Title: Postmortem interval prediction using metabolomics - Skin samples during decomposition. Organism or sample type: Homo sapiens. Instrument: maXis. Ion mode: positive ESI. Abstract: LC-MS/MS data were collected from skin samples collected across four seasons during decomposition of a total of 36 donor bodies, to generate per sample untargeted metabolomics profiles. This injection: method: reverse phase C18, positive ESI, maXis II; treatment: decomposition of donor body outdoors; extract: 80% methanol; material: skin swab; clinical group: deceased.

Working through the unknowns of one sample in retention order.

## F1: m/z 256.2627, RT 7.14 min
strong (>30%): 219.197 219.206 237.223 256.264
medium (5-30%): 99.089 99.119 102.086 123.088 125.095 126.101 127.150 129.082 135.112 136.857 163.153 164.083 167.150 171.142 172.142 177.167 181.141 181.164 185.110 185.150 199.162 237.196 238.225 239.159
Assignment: Tentative composition C16H34NO+. A better scan would help confirm this. Some main peaks are unassigned, so the spectrum may be mixed.

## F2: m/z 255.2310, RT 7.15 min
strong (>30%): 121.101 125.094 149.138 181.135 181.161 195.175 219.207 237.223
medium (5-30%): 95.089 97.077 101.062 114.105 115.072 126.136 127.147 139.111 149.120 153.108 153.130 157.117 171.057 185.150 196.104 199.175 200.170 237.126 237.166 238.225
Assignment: Fragments with one fitting formula: 127.147 C9H19+.

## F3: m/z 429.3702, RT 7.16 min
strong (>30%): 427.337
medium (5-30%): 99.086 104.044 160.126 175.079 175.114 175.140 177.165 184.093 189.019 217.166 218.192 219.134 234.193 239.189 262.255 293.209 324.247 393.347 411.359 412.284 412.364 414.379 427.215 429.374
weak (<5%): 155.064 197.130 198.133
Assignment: Tentative composition C29H49O2+. A better scan would help confirm this. Some main peaks are unassigned, so the spectrum may be mixed.

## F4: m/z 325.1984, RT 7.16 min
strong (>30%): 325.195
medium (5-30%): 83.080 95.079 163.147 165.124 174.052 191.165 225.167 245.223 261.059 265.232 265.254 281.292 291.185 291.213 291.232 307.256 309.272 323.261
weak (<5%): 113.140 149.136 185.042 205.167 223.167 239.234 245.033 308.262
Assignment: Mass differences fit H2S to 291.213, C6H10O5 to 163.147.

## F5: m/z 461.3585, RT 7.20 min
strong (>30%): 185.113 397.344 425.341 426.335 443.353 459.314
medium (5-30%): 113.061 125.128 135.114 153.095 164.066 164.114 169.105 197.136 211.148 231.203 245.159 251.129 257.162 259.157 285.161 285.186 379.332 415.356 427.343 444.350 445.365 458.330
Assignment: Tentative composition C29H49O4+. A better scan would help confirm this.

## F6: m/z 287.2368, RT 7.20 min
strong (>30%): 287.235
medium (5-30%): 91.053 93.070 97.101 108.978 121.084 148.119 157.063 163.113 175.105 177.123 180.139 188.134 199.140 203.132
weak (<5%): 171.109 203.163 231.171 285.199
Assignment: Tentative composition C20H31O+. A better scan would help confirm this.

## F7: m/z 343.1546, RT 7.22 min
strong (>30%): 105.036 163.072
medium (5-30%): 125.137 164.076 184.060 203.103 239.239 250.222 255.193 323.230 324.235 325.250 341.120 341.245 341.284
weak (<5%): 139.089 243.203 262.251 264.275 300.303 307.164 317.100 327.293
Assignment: The ion is C20H23O5+. A better scan would help confirm this. Some main peaks are unassigned, so the spectrum may be mixed.

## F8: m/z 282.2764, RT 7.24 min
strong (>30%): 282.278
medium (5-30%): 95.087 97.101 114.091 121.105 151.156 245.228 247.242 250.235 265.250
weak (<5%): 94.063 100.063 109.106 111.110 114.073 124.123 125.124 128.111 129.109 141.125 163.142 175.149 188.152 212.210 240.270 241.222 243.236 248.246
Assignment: Tentative composition C18H36NO+.

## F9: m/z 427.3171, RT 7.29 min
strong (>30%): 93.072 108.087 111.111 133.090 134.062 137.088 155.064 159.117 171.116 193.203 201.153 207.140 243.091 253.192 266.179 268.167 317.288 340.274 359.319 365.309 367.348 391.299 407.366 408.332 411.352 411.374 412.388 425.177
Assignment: Tentative composition C28H43O3+. A better scan would help confirm this.

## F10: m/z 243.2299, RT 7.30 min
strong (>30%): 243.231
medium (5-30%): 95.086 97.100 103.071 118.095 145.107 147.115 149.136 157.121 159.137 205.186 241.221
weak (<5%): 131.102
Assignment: Tentative composition C15H31O2+. A better scan would help confirm this.

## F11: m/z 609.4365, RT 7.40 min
strong (>30%): 393.357 411.360 [C29H47O+ loss of C6H14O7] 412.358
medium (5-30%): 161.135 185.096 [C13H13O+] 191.043 214.141 227.144 [C16H19O+] 229.131 229.162 243.219 267.163 279.238 295.239 323.227 365.135 383.341 383.373 393.439 394.352 411.293 [C20H43O8+ loss of C15H18] 413.355 429.360 [C25H49O5+ loss of C10H12O3] 430.375 447.392 607.294 607.367 609.431 [precursor]
Assignment: Tentative composition C35H61O8+. A better scan would help confirm this. Confidence 0.81.

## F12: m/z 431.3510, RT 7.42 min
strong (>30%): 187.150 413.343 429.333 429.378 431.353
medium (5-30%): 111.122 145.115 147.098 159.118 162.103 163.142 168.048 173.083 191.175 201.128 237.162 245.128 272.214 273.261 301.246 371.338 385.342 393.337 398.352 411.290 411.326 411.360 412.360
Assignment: Tentative composition C28H47O3+.

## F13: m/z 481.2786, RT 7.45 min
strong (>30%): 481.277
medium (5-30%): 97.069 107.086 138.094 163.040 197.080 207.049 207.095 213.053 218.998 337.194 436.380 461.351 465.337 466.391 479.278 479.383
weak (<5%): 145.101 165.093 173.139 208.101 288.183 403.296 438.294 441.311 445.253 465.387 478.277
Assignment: Tentative composition C24H42NaO8+. This ion alone may not settle the call.

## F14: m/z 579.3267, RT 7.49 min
strong (>30%): 180.989 [C4H6O6P+] 235.001 262.994 [C8H8O8P+] 449.190 [C20H34O9P+ loss of C8H18O] 505.256 [C24H42O9P+ loss of C4H10O] 579.330 [precursor]
medium (5-30%): 188.997 199.001 207.006 216.982 219.008 237.048 244.984 [C8H6O7P+] 293.105 [C15H17O6+] 319.069 349.168 375.127 450.191 506.266 523.263 [C24H44O10P+ loss of C4H8] 576.400
weak (<5%): 263.979 264.987 337.089 393.135 [C16H26O9P+ loss of C12H26O] 505.189 506.241 577.370
Assignment: Tentative composition C28H52O10P+. Confidence 0.67.

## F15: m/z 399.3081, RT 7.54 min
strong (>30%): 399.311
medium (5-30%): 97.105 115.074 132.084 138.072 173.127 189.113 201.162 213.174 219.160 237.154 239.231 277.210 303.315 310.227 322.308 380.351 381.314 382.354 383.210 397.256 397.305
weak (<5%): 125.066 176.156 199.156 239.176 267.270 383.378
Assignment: Tentative composition C23H43O5+. A better scan would help confirm this.

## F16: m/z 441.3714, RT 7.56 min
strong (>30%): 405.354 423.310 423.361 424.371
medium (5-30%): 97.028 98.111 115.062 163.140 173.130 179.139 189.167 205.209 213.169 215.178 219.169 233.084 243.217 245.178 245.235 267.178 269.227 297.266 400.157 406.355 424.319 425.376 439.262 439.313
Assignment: Mass differences fit H2O to 423.361, 2 H2O to 405.354. Ranked ion formulas (unconfirmed): C30H49O2+ 0.87. If C30H49O2+: main product ions: 423.361 C30H47O+, 405.354 C30H45+, 269.227 C20H29+, 215.178 C16H23+, 97.028 C5H5O2+.

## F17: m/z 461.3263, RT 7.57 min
strong (>30%): 443.315 [C28H43O4+ loss of H2O] 444.322
medium (5-30%): 95.081 97.104 123.105 163.077 [C10H11O2+] 165.129 [C11H17O+] 219.141 233.067 253.125 [C17H17O2+] 257.150 267.046 275.174 275.275 [C20H35+ loss of C8H10O5] 327.216 [C18H31O5+ loss of C10H14] 355.290 383.295 [C26H39O2+ loss of C2H6O3] 398.299 401.304 [C26H41O3+ loss of C2H4O2] 402.244 410.350 415.325 [C27H43O3+ loss of CH2O2] 416.344 425.338 427.345 433.317 441.370 443.383
Assignment: Tentative composition C28H45O5+. Confidence 0.80.

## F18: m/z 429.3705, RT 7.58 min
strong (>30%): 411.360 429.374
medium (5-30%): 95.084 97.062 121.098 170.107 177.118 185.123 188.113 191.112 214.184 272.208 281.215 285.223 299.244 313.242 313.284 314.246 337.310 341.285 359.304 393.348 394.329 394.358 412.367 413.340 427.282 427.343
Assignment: Tentative composition C29H49O2+.

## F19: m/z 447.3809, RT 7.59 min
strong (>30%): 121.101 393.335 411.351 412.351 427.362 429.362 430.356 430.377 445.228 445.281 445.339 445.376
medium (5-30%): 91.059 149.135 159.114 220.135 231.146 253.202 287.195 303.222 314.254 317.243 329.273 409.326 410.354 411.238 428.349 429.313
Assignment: Tentative composition C29H51O3+. A better scan would help confirm this. Some main peaks are unassigned, so the spectrum may be mixed.
